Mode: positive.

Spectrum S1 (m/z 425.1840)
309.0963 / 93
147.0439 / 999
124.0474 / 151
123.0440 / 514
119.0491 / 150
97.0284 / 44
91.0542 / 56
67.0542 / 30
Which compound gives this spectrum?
By mass alone: 123.0440 C7H7O2+, 91.0542 C7H7+. Tentative formulas, best first: C20H30N2O6P+ (93% of fragment height). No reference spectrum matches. Eluted at 274 s.

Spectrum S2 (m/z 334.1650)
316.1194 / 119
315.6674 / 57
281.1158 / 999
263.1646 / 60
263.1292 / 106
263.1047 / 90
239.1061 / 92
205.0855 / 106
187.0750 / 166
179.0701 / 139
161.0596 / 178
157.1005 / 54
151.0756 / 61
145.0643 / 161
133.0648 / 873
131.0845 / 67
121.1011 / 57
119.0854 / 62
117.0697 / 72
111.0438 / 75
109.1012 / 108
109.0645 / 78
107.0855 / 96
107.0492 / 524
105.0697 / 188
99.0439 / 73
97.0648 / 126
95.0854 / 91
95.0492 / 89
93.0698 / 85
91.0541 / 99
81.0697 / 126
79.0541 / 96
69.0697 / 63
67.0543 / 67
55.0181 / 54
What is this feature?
Ion C18H24NO5+, likely [M+NH4]+ of C18H20O5; structure open. Eluted at 274 s.
Peak formulas, by exact mass: 263.1646 C16H23O3+ | 263.1292 C18H17NO+• | 239.1061 C16H15O2+ | 205.0855 C12H13O3+ | 187.0750 C12H11O2+ | 179.0701 C10H11O3+ | 161.0596 C10H9O2+ | 157.1005 C12H13+ | 151.0756 C9H11O2+ | 145.0643 C10H9O+ | 133.0648 C9H9O+ | 131.0845 C10H11+ | 121.1011 C9H13+ | 119.0854 C9H11+ | 117.0697 C9H9+ | 111.0438 C6H7O2+ | 109.1012 C8H13+ | 109.0645 C7H9O+ | 107.0855 C8H11+ | 107.0492 C7H7O+ | 105.0697 C8H9+ | 99.0439 C5H7O2+ | 97.0648 C6H9O+ | 95.0854 C7H11+ | 95.0492 C6H7O+ | 93.0698 C7H9+ | 91.0541 C7H7+ | 81.0697 C6H9+ | 79.0541 C6H7+ | 69.0697 C5H9+ | 67.0543 C5H7+ | 55.0181 C3H3O+

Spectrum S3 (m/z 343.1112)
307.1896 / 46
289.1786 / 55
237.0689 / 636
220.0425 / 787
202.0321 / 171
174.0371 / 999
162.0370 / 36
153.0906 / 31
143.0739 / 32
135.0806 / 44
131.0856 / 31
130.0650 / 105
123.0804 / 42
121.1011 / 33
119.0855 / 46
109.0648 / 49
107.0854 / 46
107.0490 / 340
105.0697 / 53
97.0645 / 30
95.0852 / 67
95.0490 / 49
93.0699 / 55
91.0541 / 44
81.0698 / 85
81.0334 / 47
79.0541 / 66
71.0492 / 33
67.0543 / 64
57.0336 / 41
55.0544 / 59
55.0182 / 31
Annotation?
Ion formula probably C18H19N2O3S+. Eluted at 275 s.
Peak formulas, by exact mass: 237.0689 C11H13N2O2S+ | 220.0425 C11H10NO2S+ | 202.0321 C11H8NOS+ | 174.0371 C10H8NS+ | 135.0806 C9H11O+ | 130.0650 C9H8N+ | 123.0804 C8H11O+ | 119.0855 C9H11+ | 109.0648 C7H9O+ | 107.0854 C8H11+ | 107.0490 C7H7O+ | 105.0697 C8H9+ | 95.0852 C7H11+ | 95.0490 C6H7O+ | 93.0699 C7H9+ | 91.0541 C7H7+ | 81.0698 C6H9+ | 81.0334 C5H5O+ | 79.0541 C6H7+ | 67.0543 C5H7+ | 57.0336 C3H5O+ | 55.0544 C4H7+

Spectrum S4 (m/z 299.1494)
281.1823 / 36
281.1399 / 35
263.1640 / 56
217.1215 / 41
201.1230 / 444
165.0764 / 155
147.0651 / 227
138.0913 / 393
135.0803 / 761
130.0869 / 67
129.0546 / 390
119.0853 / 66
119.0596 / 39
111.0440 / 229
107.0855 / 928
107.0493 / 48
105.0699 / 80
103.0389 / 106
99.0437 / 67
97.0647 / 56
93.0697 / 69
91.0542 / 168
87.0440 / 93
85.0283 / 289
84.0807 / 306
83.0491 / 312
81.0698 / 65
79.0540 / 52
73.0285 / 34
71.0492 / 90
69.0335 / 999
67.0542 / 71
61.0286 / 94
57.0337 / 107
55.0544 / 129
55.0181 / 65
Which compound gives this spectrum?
By mass alone: 147.0651 C6H11O4+, 138.0913 C8H12NO+, 135.0803 C9H11O+, 129.0546 C6H9O3+, 119.0853 C9H11+, 111.0440 C6H7O2+, 107.0855 C8H11+, 105.0699 C8H9+, 103.0389 C4H7O3+, 99.0437 C5H7O2+, 97.0647 C6H9O+, 93.0697 C7H9+, 91.0542 C7H7+, 87.0440 C4H7O2+, 85.0283 C4H5O2+, 84.0807 C5H10N+, 83.0491 C5H7O+, 81.0698 C6H9+, 79.0540 C6H7+, 71.0492 C4H7O+, 69.0335 C4H5O+, 67.0542 C5H7+, 61.0286 C2H5O2+, 57.0337 C3H5O+, 55.0544 C4H7+, 55.0181 C3H3O+. No formula scored well. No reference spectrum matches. Eluted at 275 s.

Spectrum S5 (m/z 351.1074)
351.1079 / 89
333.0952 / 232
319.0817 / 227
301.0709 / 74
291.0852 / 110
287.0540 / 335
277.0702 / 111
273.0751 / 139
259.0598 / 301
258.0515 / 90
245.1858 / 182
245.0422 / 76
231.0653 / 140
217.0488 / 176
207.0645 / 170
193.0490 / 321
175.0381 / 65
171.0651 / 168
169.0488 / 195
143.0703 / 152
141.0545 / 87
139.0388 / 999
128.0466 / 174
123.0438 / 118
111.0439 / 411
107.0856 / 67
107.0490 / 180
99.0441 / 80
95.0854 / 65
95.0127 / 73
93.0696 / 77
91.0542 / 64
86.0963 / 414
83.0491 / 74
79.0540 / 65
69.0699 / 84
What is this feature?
Mass differences fit CH4O to 319.0817, C2H4O2 to 291.0852. By mass alone: 171.0651 C8H11O4+, 143.0703 C7H11O3+, 141.0545 C7H9O3+, 139.0388 C7H7O3+, 123.0438 C7H7O2+, 111.0439 C6H7O2+, 107.0856 C8H11+, 107.0490 C7H7O+, 99.0441 C5H7O2+, 95.0854 C7H11+, 95.0127 C5H3O2+, 93.0696 C7H9+, 91.0542 C7H7+, 86.0963 C5H12N+, 83.0491 C5H7O+, 79.0540 C6H7+, 69.0699 C5H9+. No formula scored well. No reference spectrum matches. Eluted at 276 s.

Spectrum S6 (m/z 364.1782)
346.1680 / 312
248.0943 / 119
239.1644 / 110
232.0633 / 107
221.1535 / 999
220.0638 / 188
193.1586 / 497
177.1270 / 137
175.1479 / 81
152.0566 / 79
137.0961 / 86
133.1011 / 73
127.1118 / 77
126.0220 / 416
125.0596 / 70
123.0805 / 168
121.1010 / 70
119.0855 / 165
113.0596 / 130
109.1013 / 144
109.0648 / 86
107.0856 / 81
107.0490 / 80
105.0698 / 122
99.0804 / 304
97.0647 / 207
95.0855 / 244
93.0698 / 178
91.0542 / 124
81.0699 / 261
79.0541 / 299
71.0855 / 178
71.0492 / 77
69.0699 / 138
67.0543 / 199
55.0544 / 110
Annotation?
Ion C16H30NO6S+, likely [M+H]+ of C16H29NO6S; structure open. This scan alone may not settle the call. Eluted at 277 s.
Ranked candidates for C16H29NO6S [M+H]+: CCCCCC(=O)CCC(=O)CCCCC(=O)NCCS(=O)(=O)O (in silico), p=12% | CCCCCC(=O)CCCC(=O)CCCC(=O)NCCS(=O)(=O)O (in silico), p=3% | not listed, p=85%
Peak formulas, by exact mass: 346.1680 C16H28NO5S+ | 248.0943 C10H18NO4S+ | 239.1644 C14H23O3+ | 232.0633 C9H14NO4S+ | 221.1535 C14H21O2+ | 220.0638 C8H14NO4S+ | 193.1586 C13H21O+ | 177.1270 C12H17O+ | 175.1479 C13H19+ | 137.0961 C9H13O+ | 133.1011 C10H13+ | 127.1118 C8H15O+ | 126.0220 C2H8NO3S+ | 125.0596 C7H9O2+ | 123.0805 C8H11O+ | 121.1010 C9H13+ | 119.0855 C9H11+ | 113.0596 C6H9O2+ | 109.1013 C8H13+ | 109.0648 C7H9O+ | 107.0856 C8H11+ | 107.0490 C7H7O+ | 105.0698 C8H9+ | 99.0804 C6H11O+ | 97.0647 C6H9O+ | 95.0855 C7H11+ | 93.0698 C7H9+ | 91.0542 C7H7+ | 81.0699 C6H9+ | 79.0541 C6H7+ | 71.0855 C5H11+ | 71.0492 C4H7O+ | 69.0699 C5H9+ | 67.0543 C5H7+ | 55.0544 C4H7+

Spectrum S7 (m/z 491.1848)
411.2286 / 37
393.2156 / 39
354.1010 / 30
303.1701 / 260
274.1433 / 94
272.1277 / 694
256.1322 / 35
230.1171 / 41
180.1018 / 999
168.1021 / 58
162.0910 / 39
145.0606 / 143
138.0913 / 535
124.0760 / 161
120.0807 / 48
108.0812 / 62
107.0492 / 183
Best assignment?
Tentative formulas, best first: C24H31N2O7S+ (100% of fragment height); C18H32N2NaO12+ (94% of fragment height). Assuming C24H31N2O7S+: fragment formulas: 303.1701 C17H23N2O3+, 274.1433 C16H20NO3+, 272.1277 C16H18NO3+, 230.1171 C14H16NO2+, 180.1018 C10H14NO2+, 168.1021 C9H14NO2+, 145.0606 C5H9N2O3+, 138.0913 C8H12NO+, 124.0760 C7H10NO+, 120.0807 C8H10N+, 108.0812 C7H10N+, 107.0492 C7H7O+. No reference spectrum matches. Eluted at 278 s.

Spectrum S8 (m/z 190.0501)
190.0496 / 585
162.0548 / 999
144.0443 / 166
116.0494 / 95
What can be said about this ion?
Likely Kynurenic acid, O=C(O)c1cc(=O)c2ccccc2[nH]1 (C10H7NO3, [M+H]+). Class: Quinolines and derivatives. Eluted at 278 s.
Ranked candidates for C10H7NO3 [M+H]+: Kynurenic acid, O=C(O)c1cc(=O)c2ccccc2[nH]1, p=79% | 8-hydroxy-2-quinolinecarboxylic acid, O=C(O)c1ccc2cccc(O)c2n1, p=5% | not listed, p=16%
Peak formulas, by exact mass: 190.0496 precursor | 162.0548 C9H8NO2+ | 144.0443 C9H6NO+ | 116.0494 C8H6N+

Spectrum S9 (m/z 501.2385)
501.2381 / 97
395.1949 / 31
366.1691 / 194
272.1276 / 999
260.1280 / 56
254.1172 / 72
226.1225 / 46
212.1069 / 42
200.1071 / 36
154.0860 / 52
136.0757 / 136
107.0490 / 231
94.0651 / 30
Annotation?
Ion formula probably C30H33N2O5+. Eluted at 278 s.
Peak formulas, by exact mass: 501.2381 precursor | 366.1691 C22H24NO4+ | 272.1276 C16H18NO3+ | 260.1280 C15H18NO3+ | 254.1172 C16H16NO2+ | 226.1225 C15H16NO+ | 212.1069 C14H14NO+ | 154.0860 C8H12NO2+ | 136.0757 C8H10NO+ | 107.0490 C7H7O+

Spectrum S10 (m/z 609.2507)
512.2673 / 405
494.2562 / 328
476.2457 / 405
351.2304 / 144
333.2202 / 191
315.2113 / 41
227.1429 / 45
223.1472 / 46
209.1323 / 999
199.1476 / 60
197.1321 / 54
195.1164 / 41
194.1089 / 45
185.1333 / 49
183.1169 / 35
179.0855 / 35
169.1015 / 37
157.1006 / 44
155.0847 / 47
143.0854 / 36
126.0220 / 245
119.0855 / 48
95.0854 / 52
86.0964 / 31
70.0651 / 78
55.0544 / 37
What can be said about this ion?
Ion formula probably C26H45N2O10S2+. Class: Steroids and steroid derivatives. Eluted at 278 s.
Ranked candidates for C26H41NO10S2 [M+NH4]+: CC(CCC(=O)NCCS(=O)(=O)O)C1CCC2C3C(=O)CC4CC(=O)CCC4(C)C3CC(OS(=O)(=O)O)C12C (in silico), p=11% | CC(CCC(=O)NCCS(=O)(=O)O)C1CCC2C3C(OS(=O)(=O)O)CC4=CC(=O)CCC4(C)C3CC(O)C12C (in silico), p=4% | not listed, p=85%
Peak formulas, by exact mass: 512.2673 C26H42NO7S+ | 315.2113 C24H27+ | 227.1429 C16H19O+ | 199.1476 C15H19+ | 197.1321 C15H17+ | 185.1333 C14H17+ | 157.1006 C12H13+ | 155.0847 C12H11+ | 126.0220 C2H8NO3S+ | 119.0855 C9H11+ | 95.0854 C7H11+ | 70.0651 C4H8N+

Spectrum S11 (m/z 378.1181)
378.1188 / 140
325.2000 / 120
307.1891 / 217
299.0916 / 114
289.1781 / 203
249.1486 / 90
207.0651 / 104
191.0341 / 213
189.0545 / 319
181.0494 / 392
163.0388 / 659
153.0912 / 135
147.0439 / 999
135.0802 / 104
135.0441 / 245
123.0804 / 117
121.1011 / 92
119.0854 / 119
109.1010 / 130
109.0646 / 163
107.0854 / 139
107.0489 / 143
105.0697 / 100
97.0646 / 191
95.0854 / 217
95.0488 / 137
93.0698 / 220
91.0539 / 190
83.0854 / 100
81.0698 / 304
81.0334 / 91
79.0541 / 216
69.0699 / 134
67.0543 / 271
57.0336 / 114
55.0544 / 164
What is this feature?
Ion C18H20NO8+, likely [M+NH4]+ of C18H16O8; structure open. Eluted at 279 s.
Ranked candidates for C18H16O8 [M+NH4]+: O=C(O)C1C(c2ccc(O)c(O)c2)C(C(=O)O)C1c1ccc(O)c(O)c1, p=47% | not listed, p=53%
Peak formulas, by exact mass: 378.1188 precursor | 299.0916 C17H15O5+ | 207.0651 C11H11O4+ | 191.0341 C10H7O4+ | 189.0545 C11H9O3+ | 181.0494 C9H9O4+ | 163.0388 C9H7O3+ | 153.0912 C9H13O2+ | 147.0439 C9H7O2+ | 135.0802 C9H11O+ | 135.0441 C8H7O2+ | 123.0804 C8H11O+ | 121.1011 C9H13+ | 119.0854 C9H11+ | 109.1010 C8H13+ | 109.0646 C7H9O+ | 107.0854 C8H11+ | 107.0489 C7H7O+ | 105.0697 C8H9+ | 97.0646 C6H9O+ | 95.0854 C7H11+ | 95.0488 C6H7O+ | 93.0698 C7H9+ | 91.0539 C7H7+ | 83.0854 C6H11+ | 81.0698 C6H9+ | 81.0334 C5H5O+ | 79.0541 C6H7+ | 69.0699 C5H9+ | 67.0543 C5H7+ | 57.0336 C3H5O+ | 55.0544 C4H7+

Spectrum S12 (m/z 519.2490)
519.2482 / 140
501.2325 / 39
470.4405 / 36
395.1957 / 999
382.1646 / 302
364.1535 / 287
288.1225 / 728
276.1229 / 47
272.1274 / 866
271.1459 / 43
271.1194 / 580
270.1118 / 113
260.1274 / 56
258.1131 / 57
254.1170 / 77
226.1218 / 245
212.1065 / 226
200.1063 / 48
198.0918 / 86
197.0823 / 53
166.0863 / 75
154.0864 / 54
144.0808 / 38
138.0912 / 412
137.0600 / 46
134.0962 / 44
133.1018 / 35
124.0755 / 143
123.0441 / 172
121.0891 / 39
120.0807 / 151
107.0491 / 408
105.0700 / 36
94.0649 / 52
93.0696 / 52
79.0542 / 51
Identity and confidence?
Ion formula probably C30H35N2O6+. This ion alone may not settle the call. Eluted at 279 s.
Peak formulas, by exact mass: 519.2482 precursor | 395.1957 C23H27N2O4+ | 382.1646 C22H24NO5+ | 364.1535 C22H22NO4+ | 288.1225 C16H18NO4+ | 276.1229 C15H18NO4+ | 272.1274 C16H18NO3+ | 271.1194 C16H17NO3+• | 270.1118 C16H16NO3+ | 260.1274 C15H18NO3+ | 258.1131 C15H16NO3+ | 254.1170 C16H16NO2+ | 226.1218 C15H16NO+ | 212.1065 C14H14NO+ | 200.1063 C13H14NO+ | 198.0918 C13H12NO+ | 166.0863 C9H12NO2+ | 154.0864 C8H12NO2+ | 138.0912 C8H12NO+ | 137.0600 C8H9O2+ | 134.0962 C9H12N+ | 124.0755 C7H10NO+ | 123.0441 C7H7O2+ | 120.0807 C8H10N+ | 107.0491 C7H7O+ | 94.0649 C6H8N+ | 93.0696 C7H9+ | 79.0542 C6H7+

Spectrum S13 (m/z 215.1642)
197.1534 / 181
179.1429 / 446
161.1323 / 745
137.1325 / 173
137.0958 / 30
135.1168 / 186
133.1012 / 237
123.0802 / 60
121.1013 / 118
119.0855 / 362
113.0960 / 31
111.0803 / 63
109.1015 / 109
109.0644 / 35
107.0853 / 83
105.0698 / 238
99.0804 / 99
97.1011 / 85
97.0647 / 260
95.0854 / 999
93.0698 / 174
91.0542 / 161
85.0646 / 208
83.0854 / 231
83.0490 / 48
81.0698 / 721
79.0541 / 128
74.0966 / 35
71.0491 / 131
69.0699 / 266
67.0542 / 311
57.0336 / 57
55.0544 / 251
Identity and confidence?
Ion C12H23O3+, likely [M+H]+ of C12H22O3; structure open. Eluted at 279 s.
Peak formulas, by exact mass: 197.1534 C12H21O2+ | 179.1429 C12H19O+ | 161.1323 C12H17+ | 137.1325 C10H17+ | 135.1168 C10H15+ | 133.1012 C10H13+ | 121.1013 C9H13+ | 119.0855 C9H11+ | 111.0803 C7H11O+ | 109.1015 C8H13+ | 107.0853 C8H11+ | 105.0698 C8H9+ | 99.0804 C6H11O+ | 97.1011 C7H13+ | 97.0647 C6H9O+ | 95.0854 C7H11+ | 93.0698 C7H9+ | 91.0542 C7H7+ | 85.0646 C5H9O+ | 83.0854 C6H11+ | 83.0490 C5H7O+ | 81.0698 C6H9+ | 79.0541 C6H7+ | 71.0491 C4H7O+ | 69.0699 C5H9+ | 67.0542 C5H7+ | 57.0336 C3H5O+ | 55.0544 C4H7+

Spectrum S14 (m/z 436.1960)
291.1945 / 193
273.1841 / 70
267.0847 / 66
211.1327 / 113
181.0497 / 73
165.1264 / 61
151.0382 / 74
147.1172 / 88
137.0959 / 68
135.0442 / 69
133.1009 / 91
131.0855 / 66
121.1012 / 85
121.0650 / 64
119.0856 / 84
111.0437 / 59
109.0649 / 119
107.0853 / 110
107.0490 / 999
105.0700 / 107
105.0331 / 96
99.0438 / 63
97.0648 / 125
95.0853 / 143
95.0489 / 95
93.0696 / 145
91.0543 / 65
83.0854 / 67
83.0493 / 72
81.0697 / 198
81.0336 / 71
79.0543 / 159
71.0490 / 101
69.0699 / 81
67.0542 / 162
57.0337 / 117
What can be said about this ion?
Tentatively syringaresinol, COc1cc(C2OCC3C(c4cc(OC)c(O)c(OC)c4)OCC23)cc(OC)c1O (C22H26O8, [M+NH4]+). Eluted at 281 s.
Ranked candidates for C22H26O8 [M+NH4]+: syringaresinol, COc1cc(C2OCC3C(c4cc(OC)c(O)c(OC)c4)OCC23)cc(OC)c1O, p=63% | not listed, p=37%
Peak formulas, by exact mass: 291.1945 C18H27O3+ | 273.1841 C18H25O2+ | 211.1327 C12H19O3+ | 181.0497 C9H9O4+ | 165.1264 C11H17O+ | 151.0382 C8H7O3+ | 147.1172 C11H15+ | 137.0959 C9H13O+ | 135.0442 C8H7O2+ | 133.1009 C10H13+ | 131.0855 C10H11+ | 121.1012 C9H13+ | 121.0650 C8H9O+ | 119.0856 C9H11+ | 111.0437 C6H7O2+ | 109.0649 C7H9O+ | 107.0853 C8H11+ | 107.0490 C7H7O+ | 105.0700 C8H9+ | 105.0331 C7H5O+ | 99.0438 C5H7O2+ | 97.0648 C6H9O+ | 95.0853 C7H11+ | 95.0489 C6H7O+ | 93.0696 C7H9+ | 91.0543 C7H7+ | 83.0854 C6H11+ | 83.0493 C5H7O+ | 81.0697 C6H9+ | 81.0336 C5H5O+ | 79.0543 C6H7+ | 71.0490 C4H7O+ | 69.0699 C5H9+ | 67.0542 C5H7+ | 57.0337 C3H5O+

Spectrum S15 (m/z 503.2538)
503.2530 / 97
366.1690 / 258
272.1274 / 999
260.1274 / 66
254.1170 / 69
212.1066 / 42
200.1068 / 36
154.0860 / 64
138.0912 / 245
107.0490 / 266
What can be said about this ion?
Ion formula probably C30H35N2O5+. Eluted at 286 s.
Peak formulas, by exact mass: 503.2530 precursor | 366.1690 C22H24NO4+ | 272.1274 C16H18NO3+ | 260.1274 C15H18NO3+ | 254.1170 C16H16NO2+ | 212.1066 C14H14NO+ | 154.0860 C8H12NO2+ | 138.0912 C8H12NO+ | 107.0490 C7H7O+

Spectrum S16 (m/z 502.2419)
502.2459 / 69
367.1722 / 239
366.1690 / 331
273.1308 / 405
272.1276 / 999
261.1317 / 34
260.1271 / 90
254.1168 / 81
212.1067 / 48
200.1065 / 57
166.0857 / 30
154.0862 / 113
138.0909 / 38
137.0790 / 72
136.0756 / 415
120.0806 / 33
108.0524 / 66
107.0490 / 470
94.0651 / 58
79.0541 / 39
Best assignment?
Ion formula probably C30H33N2O5+. What was isolated is the M+1 isotope of that ion. Eluted at 287 s.

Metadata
Organism: Mus musculus
MS platform: Q Exactive
Dataset: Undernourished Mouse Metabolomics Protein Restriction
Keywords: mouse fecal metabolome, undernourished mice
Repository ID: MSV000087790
